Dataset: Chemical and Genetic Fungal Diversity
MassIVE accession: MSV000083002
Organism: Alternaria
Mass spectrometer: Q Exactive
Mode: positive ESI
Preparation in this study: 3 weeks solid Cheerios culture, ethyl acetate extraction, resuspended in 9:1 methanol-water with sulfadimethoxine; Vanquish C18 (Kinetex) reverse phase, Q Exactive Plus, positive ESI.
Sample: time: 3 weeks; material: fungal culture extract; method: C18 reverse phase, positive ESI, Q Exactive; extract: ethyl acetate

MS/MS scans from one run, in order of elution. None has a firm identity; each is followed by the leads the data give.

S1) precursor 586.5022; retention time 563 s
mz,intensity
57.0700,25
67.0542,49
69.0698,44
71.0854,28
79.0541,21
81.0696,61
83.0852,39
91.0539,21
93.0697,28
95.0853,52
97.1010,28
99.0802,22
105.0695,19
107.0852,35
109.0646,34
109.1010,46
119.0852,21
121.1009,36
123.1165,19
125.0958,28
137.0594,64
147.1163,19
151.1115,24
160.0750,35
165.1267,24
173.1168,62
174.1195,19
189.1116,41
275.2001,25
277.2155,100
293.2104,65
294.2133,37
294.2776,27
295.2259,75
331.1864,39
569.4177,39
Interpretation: Composition C34H68NO6+; not identified further. A better scan would help confirm this.
Peaks: 295.2259: C18H31O3+; 294.2776: C19H36NO+; 293.2104: C18H29O3+; 277.2155: C18H29O2+; 275.2001: C18H27O2+; 189.1116: C9H17O4+; 173.1168: C9H17O3+; 165.1267: C11H17O+; 160.0750: C10H10NO+; 151.1115: C10H15O+; 147.1163: C11H15+; 137.0594: C8H9O2+; 125.0958: C8H13O+; 123.1165: C9H15+; 119.0852: C9H11+; 109.1010: C8H13+; 109.0646: C7H9O+; 107.0852: C8H11+; 105.0695: C8H9+; 99.0802: C6H11O+; 97.1010: C7H13+; 95.0853: C7H11+; 93.0697: C7H9+; 91.0539: C7H7+; 83.0852: C6H11+; 81.0696: C6H9+; 79.0541: C6H7+; 71.0854: C5H11+; 69.0698: C5H9+; 67.0542: C5H7+; 57.0700: C4H9+

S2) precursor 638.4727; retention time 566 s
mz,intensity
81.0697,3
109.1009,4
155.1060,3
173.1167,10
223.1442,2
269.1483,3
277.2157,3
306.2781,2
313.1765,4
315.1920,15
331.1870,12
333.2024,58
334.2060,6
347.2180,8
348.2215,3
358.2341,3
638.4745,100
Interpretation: Tentative composition C38H65NNaO5+. Another ion of the same compound would help confirm this.
Peaks: 638.4745: precursor; 358.2341: C20H33NNaO3+; 347.2180: C19H32NaO4+; 333.2024: C18H30NaO4+; 331.1870: C18H28NaO4+; 315.1920: C18H28NaO3+; 313.1765: C18H26NaO3+; 306.2781: C20H36NO+; 277.2157: C18H29O2+; 173.1167: C9H17O3+; 155.1060: C9H15O2+; 109.1009: C8H13+; 81.0697: C6H9+

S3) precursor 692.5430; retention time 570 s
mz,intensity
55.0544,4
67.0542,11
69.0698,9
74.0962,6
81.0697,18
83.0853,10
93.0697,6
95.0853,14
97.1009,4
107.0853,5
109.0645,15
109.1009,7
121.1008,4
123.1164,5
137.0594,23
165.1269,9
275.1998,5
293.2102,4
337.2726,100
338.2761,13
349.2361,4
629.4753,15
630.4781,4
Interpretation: Tentative composition C41H74NO7+.
Peaks: 629.4753: C39H65O6+ loss of C2H9NO; 349.2361: C21H33O4+; 337.2726: C21H37O3+; 293.2102: C18H29O3+; 275.1998: C18H27O2+; 165.1269: C11H17O+; 137.0594: C8H9O2+; 123.1164: C9H15+; 109.1009: C8H13+; 109.0645: C7H9O+; 107.0853: C8H11+; 97.1009: C7H13+; 95.0853: C7H11+; 93.0697: C7H9+; 83.0853: C6H11+; 81.0697: C6H9+; 69.0698: C5H9+; 67.0542: C5H7+; 55.0544: C4H7+

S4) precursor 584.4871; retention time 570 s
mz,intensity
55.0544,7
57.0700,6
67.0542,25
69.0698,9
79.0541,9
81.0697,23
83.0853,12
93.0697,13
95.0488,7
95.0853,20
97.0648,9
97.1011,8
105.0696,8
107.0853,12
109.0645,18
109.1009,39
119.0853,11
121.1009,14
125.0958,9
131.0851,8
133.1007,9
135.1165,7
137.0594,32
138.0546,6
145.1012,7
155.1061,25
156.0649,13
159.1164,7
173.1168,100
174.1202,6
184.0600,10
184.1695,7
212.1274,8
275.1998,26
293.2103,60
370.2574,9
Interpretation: Tentative composition C34H66NO6+. The call may need more than this one scan.
Peaks: 370.2574: C20H36NO5+; 293.2103: C18H29O3+; 275.1998: C18H27O2+; 212.1274: C11H18NO3+; 184.1695: C11H22NO+; 184.0600: C8H10NO4+; 173.1168: C9H17O3+; 159.1164: C12H15+; 156.0649: C7H10NO3+; 155.1061: C9H15O2+; 145.1012: C11H13+; 138.0546: C7H8NO2+; 137.0594: C8H9O2+; 135.1165: C10H15+; 131.0851: C10H11+; 125.0958: C8H13O+; 119.0853: C9H11+; 109.1009: C8H13+; 109.0645: C7H9O+; 107.0853: C8H11+; 105.0696: C8H9+; 97.1011: C7H13+; 97.0648: C6H9O+; 95.0853: C7H11+; 95.0488: C6H7O+; 93.0697: C7H9+; 83.0853: C6H11+; 81.0697: C6H9+; 79.0541: C6H7+; 69.0698: C5H9+; 67.0542: C5H7+; 57.0700: C4H9+; 55.0544: C4H7+

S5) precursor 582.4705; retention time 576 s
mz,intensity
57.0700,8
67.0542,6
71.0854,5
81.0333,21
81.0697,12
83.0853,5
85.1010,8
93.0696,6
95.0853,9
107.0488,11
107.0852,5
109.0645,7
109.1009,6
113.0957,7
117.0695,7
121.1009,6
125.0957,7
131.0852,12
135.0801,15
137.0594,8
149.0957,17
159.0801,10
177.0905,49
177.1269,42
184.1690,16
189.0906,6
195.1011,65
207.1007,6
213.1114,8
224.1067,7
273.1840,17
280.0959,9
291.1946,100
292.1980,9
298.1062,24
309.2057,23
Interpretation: Ion C34H64NO6+, likely [M+NH4]+ of C34H60O6; structure open.
Peaks: 309.2057: C18H29O4+; 291.1946: C18H27O3+; 273.1840: C18H25O2+; 224.1067: C15H14NO+; 213.1114: C11H17O4+; 207.1007: C12H15O3+; 195.1011: C11H15O3+; 189.0906: C12H13O2+; 184.1690: C11H22NO+; 177.1269: C12H17O+; 177.0905: C11H13O2+; 159.0801: C11H11O+; 149.0957: C10H13O+; 137.0594: C8H9O2+; 135.0801: C9H11O+; 131.0852: C10H11+; 125.0957: C8H13O+; 117.0695: C9H9+; 113.0957: C7H13O+; 109.1009: C8H13+; 109.0645: C7H9O+; 107.0852: C8H11+; 107.0488: C7H7O+; 95.0853: C7H11+; 93.0696: C7H9+; 85.1010: C6H13+; 83.0853: C6H11+; 81.0697: C6H9+; 81.0333: C5H5O+; 71.0854: C5H11+; 67.0542: C5H7+; 57.0700: C4H9+

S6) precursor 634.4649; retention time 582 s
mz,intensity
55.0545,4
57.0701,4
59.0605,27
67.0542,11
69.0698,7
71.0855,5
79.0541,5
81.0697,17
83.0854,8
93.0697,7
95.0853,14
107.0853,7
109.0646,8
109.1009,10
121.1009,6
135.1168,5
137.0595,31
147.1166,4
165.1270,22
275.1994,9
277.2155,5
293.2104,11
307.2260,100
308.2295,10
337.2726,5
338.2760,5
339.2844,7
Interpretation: Tentative composition C37H64NO7+.
Peaks: 337.2726: C21H37O3+; 307.2260: C19H31O3+; 293.2104: C18H29O3+; 277.2155: C18H29O2+; 275.1994: C18H27O2+; 165.1270: C11H17O+; 147.1166: C11H15+; 137.0595: C8H9O2+; 135.1168: C10H15+; 109.1009: C8H13+; 109.0646: C7H9O+; 107.0853: C8H11+; 95.0853: C7H11+; 93.0697: C7H9+; 83.0854: C6H11+; 81.0697: C6H9+; 79.0541: C6H7+; 71.0855: C5H11+; 69.0698: C5H9+; 67.0542: C5H7+; 57.0701: C4H9+; 55.0545: C4H7+

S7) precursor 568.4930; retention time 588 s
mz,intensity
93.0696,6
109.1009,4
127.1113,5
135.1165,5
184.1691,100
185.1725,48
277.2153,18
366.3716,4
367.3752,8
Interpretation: Low-mass fragments fit 135.1165 C10H15+, 127.1113 C8H15O+, 93.0696 C7H9+.

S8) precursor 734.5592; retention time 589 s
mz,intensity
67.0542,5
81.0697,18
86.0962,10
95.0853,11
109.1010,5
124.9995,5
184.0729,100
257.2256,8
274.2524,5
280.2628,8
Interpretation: Tentative formulas, best first: C40H82NO6P2+, score 0.70. Assuming C40H82NO6P2+: main product ions: 280.2628 C18H34NO+, 274.2524 C19H32N+, 257.2256 C19H29+, 109.1010 C8H13+, 95.0853 C7H11+, 86.0962 C5H12N+, 81.0697 C6H9+, 67.0542 C5H7+.

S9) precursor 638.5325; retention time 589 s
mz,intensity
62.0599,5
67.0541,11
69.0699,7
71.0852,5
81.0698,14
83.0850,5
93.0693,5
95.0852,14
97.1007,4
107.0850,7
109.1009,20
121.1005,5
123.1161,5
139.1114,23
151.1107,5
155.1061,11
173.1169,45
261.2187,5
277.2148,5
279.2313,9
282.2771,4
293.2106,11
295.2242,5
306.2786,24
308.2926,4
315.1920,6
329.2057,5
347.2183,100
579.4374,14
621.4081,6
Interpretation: Low-mass fragments fit 173.1169 C9H17O3+, 155.1061 C9H15O2+, 139.1114 C9H15O+, 109.1009 C8H13+, 107.0850 C8H11+, 95.0852 C7H11+, 83.0850 C6H11+, 81.0698 C6H9+, 71.0852 C5H11+, 69.0699 C5H9+, 67.0541 C5H7+, 62.0599 C2H8NO+.

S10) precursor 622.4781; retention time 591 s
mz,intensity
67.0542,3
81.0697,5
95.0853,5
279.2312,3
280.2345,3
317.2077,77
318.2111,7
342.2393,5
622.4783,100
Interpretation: Low-mass fragments fit 95.0853 C7H11+, 81.0697 C6H9+.

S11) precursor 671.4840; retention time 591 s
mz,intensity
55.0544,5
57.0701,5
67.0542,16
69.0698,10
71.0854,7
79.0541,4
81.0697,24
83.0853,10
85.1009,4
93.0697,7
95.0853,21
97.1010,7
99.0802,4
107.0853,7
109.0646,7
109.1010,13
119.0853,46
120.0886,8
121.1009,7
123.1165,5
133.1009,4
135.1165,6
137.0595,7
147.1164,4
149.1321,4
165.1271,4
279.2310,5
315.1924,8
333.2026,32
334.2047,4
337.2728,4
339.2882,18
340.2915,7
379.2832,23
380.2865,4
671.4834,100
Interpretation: Tentative composition C39H68NaO7+. Another ion of the same compound would help confirm this.
Peaks: 671.4834: precursor; 379.2832: C23H39O4+; 339.2882: C21H39O3+; 337.2728: C21H37O3+; 333.2026: C18H30NaO4+; 315.1924: C18H28NaO3+; 279.2310: C18H31O2+; 165.1271: C11H17O+; 149.1321: C11H17+; 147.1164: C11H15+; 137.0595: C8H9O2+; 135.1165: C10H15+; 123.1165: C9H15+; 119.0853: C9H11+; 109.1010: C8H13+; 109.0646: C7H9O+; 107.0853: C8H11+; 99.0802: C6H11O+; 97.1010: C7H13+; 95.0853: C7H11+; 93.0697: C7H9+; 85.1009: C6H13+; 83.0853: C6H11+; 81.0697: C6H9+; 79.0541: C6H7+; 71.0854: C5H11+; 69.0698: C5H9+; 67.0542: C5H7+; 57.0701: C4H9+; 55.0544: C4H7+

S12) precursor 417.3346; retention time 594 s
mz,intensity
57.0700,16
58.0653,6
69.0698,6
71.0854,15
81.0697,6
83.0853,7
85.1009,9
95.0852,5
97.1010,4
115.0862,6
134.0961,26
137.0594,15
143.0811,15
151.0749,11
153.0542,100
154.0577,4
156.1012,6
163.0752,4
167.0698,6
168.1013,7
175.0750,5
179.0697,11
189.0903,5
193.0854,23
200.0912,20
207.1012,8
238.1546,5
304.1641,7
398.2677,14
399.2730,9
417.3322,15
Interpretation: Tentative composition C27H45O3+.
Peaks: 417.3322: precursor; 207.1012: C12H15O3+; 193.0854: C11H13O3+; 189.0903: C12H13O2+; 179.0697: C10H11O3+; 175.0750: C11H11O2+; 167.0698: C9H11O3+; 163.0752: C10H11O2+; 153.0542: C8H9O3+; 151.0749: C9H11O2+; 137.0594: C8H9O2+; 97.1010: C7H13+; 95.0852: C7H11+; 85.1009: C6H13+; 83.0853: C6H11+; 81.0697: C6H9+; 71.0854: C5H11+; 69.0698: C5H9+; 57.0700: C4H9+

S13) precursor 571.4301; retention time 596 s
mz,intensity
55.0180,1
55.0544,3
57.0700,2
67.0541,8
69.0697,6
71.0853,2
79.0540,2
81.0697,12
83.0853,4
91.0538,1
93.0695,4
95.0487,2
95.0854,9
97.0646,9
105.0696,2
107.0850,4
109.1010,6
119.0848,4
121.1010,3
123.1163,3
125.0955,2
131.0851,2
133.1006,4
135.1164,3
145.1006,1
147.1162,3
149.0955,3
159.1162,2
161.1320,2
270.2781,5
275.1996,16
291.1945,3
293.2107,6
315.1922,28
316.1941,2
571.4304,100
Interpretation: Low-mass fragments fit 161.1320 C12H17+, 159.1162 C12H15+, 149.0955 C10H13O+, 147.1162 C11H15+, 135.1164 C10H15+, 131.0851 C10H11+, 125.0955 C8H13O+, 123.1163 C9H15+, 119.0848 C9H11+, 109.1010 C8H13+, 107.0850 C8H11+, 105.0696 C8H9+, 97.0646 C6H9O+, 95.0854 C7H11+, 95.0487 C6H7O+, 93.0695 C7H9+, 83.0853 C6H11+, 81.0697 C6H9+, 79.0540 C6H7+, 71.0853 C5H11+, 69.0697 C5H9+, 67.0541 C5H7+, 57.0700 C4H9+, 55.0544 C4H7+.

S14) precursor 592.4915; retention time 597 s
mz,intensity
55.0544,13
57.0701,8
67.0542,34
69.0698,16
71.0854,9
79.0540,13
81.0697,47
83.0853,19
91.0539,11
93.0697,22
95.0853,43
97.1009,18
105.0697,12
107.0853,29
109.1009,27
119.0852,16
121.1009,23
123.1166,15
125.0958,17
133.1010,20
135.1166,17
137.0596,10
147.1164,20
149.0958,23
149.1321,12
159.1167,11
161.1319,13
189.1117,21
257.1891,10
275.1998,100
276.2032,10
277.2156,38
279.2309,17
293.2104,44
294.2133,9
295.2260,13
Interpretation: Ion C36H66NO5+, likely [M+NH4]+ of C36H62O5; structure open. A better scan would help confirm this.
Peaks: 295.2260: C18H31O3+; 293.2104: C18H29O3+; 279.2309: C18H31O2+; 277.2156: C18H29O2+; 275.1998: C18H27O2+; 257.1891: C18H25O+; 189.1117: C9H17O4+; 161.1319: C12H17+; 159.1167: C12H15+; 149.1321: C11H17+; 149.0958: C10H13O+; 147.1164: C11H15+; 137.0596: C8H9O2+; 135.1166: C10H15+; 125.0958: C8H13O+; 123.1166: C9H15+; 119.0852: C9H11+; 109.1009: C8H13+; 107.0853: C8H11+; 105.0697: C8H9+; 97.1009: C7H13+; 95.0853: C7H11+; 93.0697: C7H9+; 91.0539: C7H7+; 83.0853: C6H11+; 81.0697: C6H9+; 79.0540: C6H7+; 71.0854: C5H11+; 69.0698: C5H9+; 67.0542: C5H7+; 57.0701: C4H9+; 55.0544: C4H7+

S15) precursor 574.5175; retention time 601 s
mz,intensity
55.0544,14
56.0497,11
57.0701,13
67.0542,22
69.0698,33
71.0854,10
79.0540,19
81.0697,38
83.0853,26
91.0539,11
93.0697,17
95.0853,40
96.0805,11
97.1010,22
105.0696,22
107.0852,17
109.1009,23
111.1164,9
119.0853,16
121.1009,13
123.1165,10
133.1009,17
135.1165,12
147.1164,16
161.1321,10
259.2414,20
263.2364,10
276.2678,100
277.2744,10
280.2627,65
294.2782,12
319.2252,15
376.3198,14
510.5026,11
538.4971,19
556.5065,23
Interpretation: Probably Cer 37:4;O2, C37H67NO3, as [M+H]+.
Peaks: 556.5065: C37H66NO2+ loss of H2O; 538.4971: C37H64NO+ loss of 2 H2O; 510.5026: C36H64N+ loss of CH2O2 + H2O; 376.3198: C24H42NO2+; 319.2252: C20H31O3+; 294.2782: C19H36NO+; 280.2627: C18H34NO+; 276.2678: C19H34N+; 263.2364: C18H31O+; 259.2414: C19H31+; 161.1321: C12H17+; 147.1164: C11H15+; 135.1165: C10H15+; 123.1165: C9H15+; 119.0853: C9H11+; 111.1164: C8H15+; 109.1009: C8H13+; 107.0852: C8H11+; 105.0696: C8H9+; 97.1010: C7H13+; 96.0805: C6H10N+; 95.0853: C7H11+; 93.0697: C7H9+; 91.0539: C7H7+; 83.0853: C6H11+; 81.0697: C6H9+; 79.0540: C6H7+; 71.0854: C5H11+; 69.0698: C5H9+; 67.0542: C5H7+; 57.0701: C4H9+; 56.0497: C3H6N+; 55.0544: C4H7+

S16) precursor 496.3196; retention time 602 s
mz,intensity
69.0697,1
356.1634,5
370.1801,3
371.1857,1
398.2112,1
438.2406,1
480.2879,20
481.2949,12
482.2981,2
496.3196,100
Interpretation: Tentative formulas, best first: C34H42NO2+, score 0.88. Assuming C34H42NO2+: main product ions: 480.2879 C33H38NO2+, 438.2406 C30H32NO2+, 398.2112 C27H28NO2+, 370.1801 C25H24NO2+, 356.1634 C24H22NO2+, 69.0697 C5H9+.
